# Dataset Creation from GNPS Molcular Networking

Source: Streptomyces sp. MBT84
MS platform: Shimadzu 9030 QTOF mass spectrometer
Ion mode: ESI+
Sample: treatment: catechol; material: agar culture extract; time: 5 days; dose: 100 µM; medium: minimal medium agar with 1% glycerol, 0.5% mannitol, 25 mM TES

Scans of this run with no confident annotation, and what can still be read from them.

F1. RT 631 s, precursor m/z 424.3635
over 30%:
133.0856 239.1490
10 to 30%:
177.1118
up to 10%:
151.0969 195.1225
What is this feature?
[M+NH4]+ of C22H46O6; probably Laureth-5, CCCCCCCCCCCCOCCOCCOCCOCCOCCO or a near isomer. Likely class: Organooxygen compounds.
Fragment ions: 239.1490 C10H23O6+; 195.1225 C8H19O5+; 151.0969 C6H15O4+
Possible structures for C22H46O6 [M+NH4]+ (probability): Laureth-5, CCCCCCCCCCCCOCCOCCOCCOCCOCCO 0.44; CCCCCCCCCCC(C)OCCOCCOCCOCCOCCO 0.17; CCCCCCCCCC(CC)OCCOCCOCCOCCOCCO 0.04; CCCCCCCC(CCCC)OCCOCCOCCOCCOCCO 0.03; other 0.32

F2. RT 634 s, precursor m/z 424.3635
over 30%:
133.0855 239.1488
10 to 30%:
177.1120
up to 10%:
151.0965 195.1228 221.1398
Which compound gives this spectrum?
[M+NH4]+ of C22H46O6; probably Laureth-5, CCCCCCCCCCCCOCCOCCOCCOCCOCCO or a near isomer. Likely class: Organooxygen compounds.
Fragment ions: 239.1488 C10H23O6+; 195.1228 C8H19O5+; 151.0965 C6H15O4+
Possible structures for C22H46O6 [M+NH4]+ (probability): Laureth-5, CCCCCCCCCCCCOCCOCCOCCOCCOCCO 0.44; CCCCCCCCCCC(C)OCCOCCOCCOCCOCCO 0.17; CCCCCCCCCC(CC)OCCOCCOCCOCCOCCO 0.04; CCCCCCCC(CCCC)OCCOCCOCCOCCOCCO 0.03; other 0.32

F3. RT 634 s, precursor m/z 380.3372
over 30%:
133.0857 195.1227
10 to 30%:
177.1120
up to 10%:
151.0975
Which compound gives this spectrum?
Tentatively 3,6,9,12-Tetraoxatetracosan-1-ol, CCCCCCCCCCCCOCCOCCOCCOCCO or a related isomer (C20H42O5, [M+NH4]+). Likely class: Organooxygen compounds.
Fragment ions: 195.1227 C8H19O5+
Possible structures for C20H42O5 [M+NH4]+ (probability): 3,6,9,12-Tetraoxatetracosan-1-ol, CCCCCCCCCCCCOCCOCCOCCOCCO 0.56; 2-[2-[2-[2-(5-methylundecoxy)ethoxy]ethoxy]ethoxy]ethanol, CCCCCCC(C)CCCCOCCOCCOCCOCCO 0.06; 2-[2-[2-[2-(3-methylundecoxy)ethoxy]ethoxy]ethoxy]ethanol, CCCCCCCCC(C)CCOCCOCCOCCOCCO 0.05; 2-[2-[2-[2-(10-methylundecoxy)ethoxy]ethoxy]ethoxy]ethanol, CC(C)CCCCCCCCCOCCOCCOCCOCCO 0.04; other 0.29

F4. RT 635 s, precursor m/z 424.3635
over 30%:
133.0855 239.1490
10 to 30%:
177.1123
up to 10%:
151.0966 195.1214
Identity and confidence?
[M+NH4]+ of C22H46O6; probably Laureth-5, CCCCCCCCCCCCOCCOCCOCCOCCOCCO or a near isomer. Likely class: Organooxygen compounds.
Fragment ions: 239.1490 C10H23O6+; 151.0966 C6H15O4+
Possible structures for C22H46O6 [M+NH4]+ (probability): Laureth-5, CCCCCCCCCCCCOCCOCCOCCOCCOCCO 0.44; CCCCCCCCCCC(C)OCCOCCOCCOCCOCCO 0.17; CCCCCCCCCC(CC)OCCOCCOCCOCCOCCO 0.04; CCCCCCCC(CCCC)OCCOCCOCCOCCOCCO 0.03; other 0.32

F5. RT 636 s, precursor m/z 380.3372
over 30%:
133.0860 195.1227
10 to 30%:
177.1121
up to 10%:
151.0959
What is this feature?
Tentatively 3,6,9,12-Tetraoxatetracosan-1-ol, CCCCCCCCCCCCOCCOCCOCCOCCO or a related isomer (C20H42O5, [M+NH4]+). Likely class: Organooxygen compounds.
Fragment ions: 195.1227 C8H19O5+; 151.0959 C6H15O4+
Possible structures for C20H42O5 [M+NH4]+ (probability): 3,6,9,12-Tetraoxatetracosan-1-ol, CCCCCCCCCCCCOCCOCCOCCOCCO 0.57; 2-[2-[2-[2-(5-methylundecoxy)ethoxy]ethoxy]ethoxy]ethanol, CCCCCCC(C)CCCCOCCOCCOCCOCCO 0.06; 2-[2-[2-[2-(3-methylundecoxy)ethoxy]ethoxy]ethoxy]ethanol, CCCCCCCCC(C)CCOCCOCCOCCOCCO 0.05; 2-[2-[2-[2-(10-methylundecoxy)ethoxy]ethoxy]ethoxy]ethanol, CC(C)CCCCCCCCCOCCOCCOCCOCCO 0.04; other 0.28

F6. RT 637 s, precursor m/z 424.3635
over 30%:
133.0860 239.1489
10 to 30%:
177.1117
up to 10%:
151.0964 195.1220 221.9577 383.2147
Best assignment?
[M+NH4]+ of C22H46O6; probably Laureth-5, CCCCCCCCCCCCOCCOCCOCCOCCOCCO or a near isomer. Likely class: Organooxygen compounds.
Fragment ions: 239.1489 C10H23O6+; 195.1220 C8H19O5+
Possible structures for C22H46O6 [M+NH4]+ (probability): Laureth-5, CCCCCCCCCCCCOCCOCCOCCOCCOCCO 0.44; CCCCCCCCCCC(C)OCCOCCOCCOCCOCCO 0.17; CCCCCCCCCC(CC)OCCOCCOCCOCCOCCO 0.04; CCCCCCCC(CCCC)OCCOCCOCCOCCOCCO 0.03; other 0.32

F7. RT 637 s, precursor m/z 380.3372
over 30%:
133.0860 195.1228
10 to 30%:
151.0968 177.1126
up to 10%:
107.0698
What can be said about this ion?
Tentatively 3,6,9,12-Tetraoxatetracosan-1-ol, CCCCCCCCCCCCOCCOCCOCCOCCO or a related isomer (C20H42O5, [M+NH4]+). Likely class: Organooxygen compounds.
Fragment ions: 195.1228 C8H19O5+; 151.0968 C6H15O4+; 107.0698 C4H11O3+
Possible structures for C20H42O5 [M+NH4]+ (probability): 3,6,9,12-Tetraoxatetracosan-1-ol, CCCCCCCCCCCCOCCOCCOCCOCCO 0.57; 2-[2-[2-[2-(5-methylundecoxy)ethoxy]ethoxy]ethoxy]ethanol, CCCCCCC(C)CCCCOCCOCCOCCOCCO 0.06; 2-[2-[2-[2-(3-methylundecoxy)ethoxy]ethoxy]ethoxy]ethanol, CCCCCCCCC(C)CCOCCOCCOCCOCCO 0.05; 2-[2-[2-[2-(10-methylundecoxy)ethoxy]ethoxy]ethoxy]ethanol, CC(C)CCCCCCCCCOCCOCCOCCOCCO 0.04; other 0.28

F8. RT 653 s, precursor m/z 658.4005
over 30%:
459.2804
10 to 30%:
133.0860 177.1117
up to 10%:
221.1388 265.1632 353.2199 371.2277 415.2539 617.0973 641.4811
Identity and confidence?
Tentative formulas, best first: C30H60NO14+ (score 0.84, explains 85%). The first would be C30H56O14 as [M+NH4]+. Assuming C30H60NO14+: assigned ions: 459.2804 C20H43O11+, 177.1117 C8H17O4+, 133.0860 C6H13O3+. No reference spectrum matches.

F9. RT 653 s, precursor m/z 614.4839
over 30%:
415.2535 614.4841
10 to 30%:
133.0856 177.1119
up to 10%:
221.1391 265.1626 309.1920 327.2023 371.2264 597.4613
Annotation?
Ion C31H68NO10+, likely [M+NH4]+ of C31H64O10; structure open.
Fragment ions: 614.4841 precursor; 415.2535 C18H39O10+; 327.2023 C14H31O8+; 221.1391 C10H21O5+; 177.1119 C8H17O4+; 133.0856 C6H13O3+
Possible structures for C31H64O10 [M+NH4]+ (probability): CCCCCCCCCCCCCOCCOCCOCCOCCOCCOCCOCCOCCOCCO 0.05; CCCCCCCC(CCCCC)OCCOCCOCCOCCOCCOCCOCCOCCOCCO 0.05; CCCCCCCCCCCC(C)OCCOCCOCCOCCOCCOCCOCCOCCOCCO (in silico) 0.03; other 0.87

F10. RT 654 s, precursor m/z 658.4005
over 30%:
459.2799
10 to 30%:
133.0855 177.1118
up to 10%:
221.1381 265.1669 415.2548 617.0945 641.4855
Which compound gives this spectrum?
Tentative formulas, best first: C30H60NO14+ (score 0.64, explains 80%). The first would be C30H56O14 as [M+NH4]+. Assuming C30H60NO14+: fragments: 459.2799 C20H43O11+, 415.2548 C18H39O10+, 177.1118 C8H17O4+, 133.0855 C6H13O3+. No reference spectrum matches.

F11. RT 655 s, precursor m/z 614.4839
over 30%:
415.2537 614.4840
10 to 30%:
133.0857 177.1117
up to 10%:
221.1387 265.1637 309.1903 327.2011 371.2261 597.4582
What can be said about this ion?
Ion C31H68NO10+, likely [M+NH4]+ of C31H64O10; structure open.
Fragment ions: 614.4840 precursor; 597.4582 C31H65O10+ (NH3 lost); 415.2537 C18H39O10+; 221.1387 C10H21O5+; 177.1117 C8H17O4+; 133.0857 C6H13O3+
Possible structures for C31H64O10 [M+NH4]+ (probability): CCCCCCCCCCCCCOCCOCCOCCOCCOCCOCCOCCOCCOCCO 0.05; CCCCCCCC(CCCCC)OCCOCCOCCOCCOCCOCCOCCOCCOCCO 0.05; CCCCCCCCCCCC(C)OCCOCCOCCOCCOCCOCCOCCOCCOCCO (in silico) 0.03; other 0.87

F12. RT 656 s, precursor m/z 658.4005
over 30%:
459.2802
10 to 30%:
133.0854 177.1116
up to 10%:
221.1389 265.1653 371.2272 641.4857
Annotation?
Tentative formulas, best first: C30H60NO14+ (score 0.81, explains 87%). The first would be C30H56O14 as [M+NH4]+. Assuming C30H60NO14+: main product ions: 459.2802 C20H43O11+, 221.1389 C10H21O5+, 177.1116 C8H17O4+, 133.0854 C6H13O3+. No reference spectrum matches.

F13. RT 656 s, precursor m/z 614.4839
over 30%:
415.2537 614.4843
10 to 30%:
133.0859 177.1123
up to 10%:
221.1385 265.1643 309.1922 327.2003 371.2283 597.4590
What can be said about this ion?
Ion C31H68NO10+, likely [M+NH4]+ of C31H64O10; structure open.
Fragment ions: 614.4843 precursor; 415.2537 C18H39O10+; 327.2003 C14H31O8+; 221.1385 C10H21O5+; 177.1123 C8H17O4+; 133.0859 C6H13O3+
Possible structures for C31H64O10 [M+NH4]+ (probability): CCCCCCCCCCCCCOCCOCCOCCOCCOCCOCCOCCOCCOCCO 0.05; CCCCCCCC(CCCCC)OCCOCCOCCOCCOCCOCCOCCOCCOCCO 0.05; CCCCCCCCCCCC(C)OCCOCCOCCOCCOCCOCCOCCOCCOCCO (in silico) 0.03; other 0.87

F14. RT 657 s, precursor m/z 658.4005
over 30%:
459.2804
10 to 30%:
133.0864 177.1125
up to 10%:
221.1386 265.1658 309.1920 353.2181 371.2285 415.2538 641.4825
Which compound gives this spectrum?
Tentative formulas, best first: C30H60NO14+ (score 0.81, explains 84%). The first would be C30H56O14 as [M+NH4]+. Assuming C30H60NO14+: fragment formulas: 459.2804 C20H43O11+, 415.2538 C18H39O10+, 221.1386 C10H21O5+, 177.1125 C8H17O4+, 133.0864 C6H13O3+. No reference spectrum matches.

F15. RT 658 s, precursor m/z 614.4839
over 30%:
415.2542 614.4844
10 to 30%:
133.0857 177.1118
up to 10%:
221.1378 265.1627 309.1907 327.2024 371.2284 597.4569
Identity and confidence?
Ion C31H68NO10+, likely [M+NH4]+ of C31H64O10; structure open.
Fragment ions: 614.4844 precursor; 415.2542 C18H39O10+; 371.2284 C16H35O9+; 221.1378 C10H21O5+; 177.1118 C8H17O4+; 133.0857 C6H13O3+
Possible structures for C31H64O10 [M+NH4]+ (probability): CCCCCCCCCCCCCOCCOCCOCCOCCOCCOCCOCCOCCOCCO 0.05; CCCCCCCC(CCCCC)OCCOCCOCCOCCOCCOCCOCCOCCOCCO 0.05; CCCCCCCCCCCC(C)OCCOCCOCCOCCOCCOCCOCCOCCOCCO (in silico) 0.03; other 0.87
